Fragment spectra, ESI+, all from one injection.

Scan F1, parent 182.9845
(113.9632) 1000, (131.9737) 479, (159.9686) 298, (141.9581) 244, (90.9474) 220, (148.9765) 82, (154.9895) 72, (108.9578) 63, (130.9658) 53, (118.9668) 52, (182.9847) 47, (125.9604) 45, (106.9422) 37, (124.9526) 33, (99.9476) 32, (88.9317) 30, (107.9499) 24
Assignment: Reads as inorganic or metal-containing ion. (p = 0.80). Retention time: 582 s.

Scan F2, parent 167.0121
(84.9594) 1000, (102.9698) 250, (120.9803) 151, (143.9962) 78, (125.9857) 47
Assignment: Reads as inorganic or metal-containing ion. (p = 0.80). Retention time: 574 s.

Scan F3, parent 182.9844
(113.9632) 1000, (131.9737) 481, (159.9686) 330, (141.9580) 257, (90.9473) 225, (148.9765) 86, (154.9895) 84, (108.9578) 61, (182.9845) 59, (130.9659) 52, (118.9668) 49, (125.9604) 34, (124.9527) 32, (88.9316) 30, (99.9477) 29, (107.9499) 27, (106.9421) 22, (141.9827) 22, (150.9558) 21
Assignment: Reads as iron adduct ion (FeC5H7N2O2+). (p = 0.91). Retention time: 624 s.

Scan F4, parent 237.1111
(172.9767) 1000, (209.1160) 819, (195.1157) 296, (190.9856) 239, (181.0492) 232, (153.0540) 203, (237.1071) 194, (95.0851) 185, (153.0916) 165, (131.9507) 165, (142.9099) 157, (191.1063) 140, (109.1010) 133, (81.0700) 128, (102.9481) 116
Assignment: The ion is C13H17O4+. Retention time: 611 s.

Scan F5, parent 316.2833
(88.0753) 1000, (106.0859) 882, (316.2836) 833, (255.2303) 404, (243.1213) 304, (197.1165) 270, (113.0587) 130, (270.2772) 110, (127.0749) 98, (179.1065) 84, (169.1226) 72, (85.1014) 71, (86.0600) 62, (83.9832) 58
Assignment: Tentatively N,N-bis(2-hydroxyethyl)tetradecanamide, CCCCCCCCCCCCCC(=O)N(CCO)CCO or a related isomer (C18H37NO3, [M+H]+). Class: Fatty Acyls. (p = 0.70). Retention time: 579 s.
Annotated peaks: 85.1014 C6H13+; 86.0600 C4H8NO+; 88.0753 C4H10NO+; 106.0859 C4H12NO2+; 113.0587 C6H9O2+; 127.0749 C7H11O2+; 255.2303 C16H31O2+ (C2H7NO lost); 270.2772 C17H36NO+ (CH2O2 lost); 316.2836 C18H38NO3+ precursor
Possible structures for C18H37NO3 [M+H]+ (probability): N,N-bis(2-hydroxyethyl)tetradecanamide, CCCCCCCCCCCCCC(=O)N(CCO)CCO (0.70); not listed (0.30)

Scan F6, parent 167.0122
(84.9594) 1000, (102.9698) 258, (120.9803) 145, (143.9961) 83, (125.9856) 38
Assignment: Reads as inorganic or metal-containing ion. (p = 0.80). Retention time: 568 s.

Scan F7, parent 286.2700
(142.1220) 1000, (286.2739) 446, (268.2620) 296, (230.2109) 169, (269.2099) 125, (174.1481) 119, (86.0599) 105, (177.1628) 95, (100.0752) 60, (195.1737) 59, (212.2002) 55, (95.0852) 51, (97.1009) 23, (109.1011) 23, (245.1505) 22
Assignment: Low-mass fragments fit 86.0599 C4H8NO+. Retention time: 554 s.

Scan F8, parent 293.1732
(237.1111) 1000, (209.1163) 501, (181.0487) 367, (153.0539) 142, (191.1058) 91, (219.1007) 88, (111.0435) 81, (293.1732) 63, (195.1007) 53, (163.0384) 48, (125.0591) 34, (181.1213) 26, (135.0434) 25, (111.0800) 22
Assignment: Ion C17H25O4+, likely [M+H]+ of C17H24O4; structure open. (p = 0.84). Retention time: 603 s.
Annotated peaks: 111.0435 C6H7O2+; 153.0539 C8H9O3+; 163.0384 C9H7O3+; 181.0487 C9H9O4+; 191.1058 C12H15O2+; 195.1007 C11H15O3+ (C6H10O lost); 209.1163 C12H17O3+ (C5H8O lost); 219.1007 C13H15O3+ (C4H10O lost); 237.1111 C13H17O4+ (C4H8 lost); 293.1732 C17H25O4+ precursor

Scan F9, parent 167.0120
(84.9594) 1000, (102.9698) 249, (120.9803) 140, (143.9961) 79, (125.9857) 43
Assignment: Reads as inorganic or metal-containing ion. (p = 0.80). Retention time: 555 s.

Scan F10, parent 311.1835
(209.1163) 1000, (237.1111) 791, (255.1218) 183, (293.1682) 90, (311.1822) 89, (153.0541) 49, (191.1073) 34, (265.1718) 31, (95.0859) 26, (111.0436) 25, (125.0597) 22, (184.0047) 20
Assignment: Best ion formula, uncertain: C17H27O5+. (p = 0.83). Retention time: 557 s.
Annotated peaks: 153.0541 C8H9O3+; 209.1163 C12H17O3+; 237.1111 C13H17O4+ (C4H10O lost); 255.1218 C13H19O5+ (C4H8 lost); 311.1822 C17H27O5+ precursor

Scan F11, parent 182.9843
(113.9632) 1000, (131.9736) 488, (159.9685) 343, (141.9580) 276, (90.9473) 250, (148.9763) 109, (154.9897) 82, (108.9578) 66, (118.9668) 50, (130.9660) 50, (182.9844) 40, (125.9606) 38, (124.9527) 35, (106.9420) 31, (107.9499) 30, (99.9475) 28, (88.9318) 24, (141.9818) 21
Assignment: Reads as iron adduct ion (FeC5H7N2O2+). (p = 0.91). Retention time: 607 s.

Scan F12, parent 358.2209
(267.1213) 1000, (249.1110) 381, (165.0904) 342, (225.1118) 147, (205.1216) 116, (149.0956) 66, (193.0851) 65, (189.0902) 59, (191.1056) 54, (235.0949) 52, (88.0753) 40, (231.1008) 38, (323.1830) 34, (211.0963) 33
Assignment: Ion C18H32NO6+, likely [M+NH4]+ of C18H28O6; structure open. Some main peaks are unassigned, so the spectrum may be mixed. Retention time: 550 s.

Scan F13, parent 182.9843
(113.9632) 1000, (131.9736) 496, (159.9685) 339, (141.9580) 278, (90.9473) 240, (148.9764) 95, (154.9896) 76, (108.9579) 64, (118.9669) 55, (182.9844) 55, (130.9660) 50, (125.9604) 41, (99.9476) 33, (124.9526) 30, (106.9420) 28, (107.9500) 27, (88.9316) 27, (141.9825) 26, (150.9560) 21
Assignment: Reads as iron adduct ion (FeC5H7N2O2+). (p = 0.91). Retention time: 614 s.

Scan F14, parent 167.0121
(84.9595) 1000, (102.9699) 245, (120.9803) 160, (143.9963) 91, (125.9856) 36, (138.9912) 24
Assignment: Reads as inorganic or metal-containing ion. (p = 0.80). Retention time: 581 s.

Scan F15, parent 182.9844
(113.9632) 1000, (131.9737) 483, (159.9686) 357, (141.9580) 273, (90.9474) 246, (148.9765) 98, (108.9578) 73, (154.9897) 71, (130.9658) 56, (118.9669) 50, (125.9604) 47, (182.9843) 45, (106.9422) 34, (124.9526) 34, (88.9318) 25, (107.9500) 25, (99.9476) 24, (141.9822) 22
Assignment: Reads as inorganic or metal-containing ion. (p = 0.80). Retention time: 594 s.

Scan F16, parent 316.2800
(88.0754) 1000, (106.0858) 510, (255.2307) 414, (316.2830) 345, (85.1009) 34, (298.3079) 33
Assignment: Low-mass fragments fit 106.0858 C4H12NO2+, 88.0754 C4H10NO+. Retention time: 600 s.

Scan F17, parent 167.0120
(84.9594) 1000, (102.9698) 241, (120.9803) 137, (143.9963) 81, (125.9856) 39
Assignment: Reads as inorganic or metal-containing ion. (p = 0.80). Retention time: 562 s.

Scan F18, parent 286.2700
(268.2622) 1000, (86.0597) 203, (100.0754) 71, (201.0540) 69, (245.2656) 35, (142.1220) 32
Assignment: Ion C17H36NO2+, likely [M+H]+ of C17H35NO2; structure open. (p = 0.73). Retention time: 564 s.
Annotated peaks: 86.0597 C4H8NO+; 100.0754 C5H10NO+; 268.2622 C17H34NO+ (H2O lost)

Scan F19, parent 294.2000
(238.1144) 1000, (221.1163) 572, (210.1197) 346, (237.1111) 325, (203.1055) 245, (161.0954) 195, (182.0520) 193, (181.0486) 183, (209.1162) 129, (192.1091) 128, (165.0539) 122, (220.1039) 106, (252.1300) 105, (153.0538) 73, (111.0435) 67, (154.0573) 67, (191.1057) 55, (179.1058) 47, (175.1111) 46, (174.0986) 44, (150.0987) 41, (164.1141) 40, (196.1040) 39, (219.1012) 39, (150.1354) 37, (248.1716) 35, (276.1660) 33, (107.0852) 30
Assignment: No annotation. Retention time: 626 s.

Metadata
MS platform: Q Exactive
Study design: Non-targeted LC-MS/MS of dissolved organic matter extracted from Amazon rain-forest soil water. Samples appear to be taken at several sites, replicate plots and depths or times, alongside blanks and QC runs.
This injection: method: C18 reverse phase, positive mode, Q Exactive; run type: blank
Title: Soil DOM
Tags: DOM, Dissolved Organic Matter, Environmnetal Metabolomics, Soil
